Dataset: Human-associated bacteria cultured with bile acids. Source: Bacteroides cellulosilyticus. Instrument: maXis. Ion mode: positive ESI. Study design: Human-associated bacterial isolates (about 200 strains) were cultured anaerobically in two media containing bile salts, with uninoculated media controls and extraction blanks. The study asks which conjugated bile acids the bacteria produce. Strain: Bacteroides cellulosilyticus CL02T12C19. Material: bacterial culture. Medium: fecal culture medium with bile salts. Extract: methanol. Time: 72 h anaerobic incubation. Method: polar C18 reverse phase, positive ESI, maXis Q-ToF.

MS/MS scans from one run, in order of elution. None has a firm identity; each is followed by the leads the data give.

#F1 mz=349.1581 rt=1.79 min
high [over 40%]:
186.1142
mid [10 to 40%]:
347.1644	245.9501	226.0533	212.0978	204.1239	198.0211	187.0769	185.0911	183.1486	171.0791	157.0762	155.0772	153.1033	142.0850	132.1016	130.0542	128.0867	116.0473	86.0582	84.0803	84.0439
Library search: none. No confident formula. Small ions: 157.0762 C10H9N2+, 132.1016 C6H14NO2+, 84.0803 C5H10N+, 84.0439 C4H6NO+.

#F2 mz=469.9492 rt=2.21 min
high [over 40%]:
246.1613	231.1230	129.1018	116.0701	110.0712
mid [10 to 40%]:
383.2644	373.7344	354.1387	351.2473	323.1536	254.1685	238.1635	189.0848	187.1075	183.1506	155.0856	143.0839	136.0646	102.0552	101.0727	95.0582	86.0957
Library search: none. No confident formula. Small ions: 155.0856 C12H11+, 129.1018 C6H13N2O+, 116.0701 C5H10NO2+, 110.0712 C5H8N3+, 102.0552 C4H8NO2+, 86.0957 C5H12N+.

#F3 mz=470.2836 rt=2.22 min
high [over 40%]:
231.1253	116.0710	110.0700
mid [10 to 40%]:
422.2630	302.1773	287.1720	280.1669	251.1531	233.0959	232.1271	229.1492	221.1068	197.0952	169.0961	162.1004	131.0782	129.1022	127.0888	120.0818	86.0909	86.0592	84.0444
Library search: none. No confident formula. Small ions: 129.1022 C6H13N2O+, 116.0710 C5H10NO2+, 86.0592 C4H8NO+, 84.0444 C4H6NO+.

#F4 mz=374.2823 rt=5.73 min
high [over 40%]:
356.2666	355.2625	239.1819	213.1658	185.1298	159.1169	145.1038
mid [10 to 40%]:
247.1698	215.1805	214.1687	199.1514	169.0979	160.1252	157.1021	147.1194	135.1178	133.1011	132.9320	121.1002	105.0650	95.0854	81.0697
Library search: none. No confident formula. Small ions: 159.1169 C12H15+, 133.1011 C10H13+, 121.1002 C9H13+, 105.0650 C3H9N2O2+, 95.0854 C7H11+, 81.0697 C6H9+.
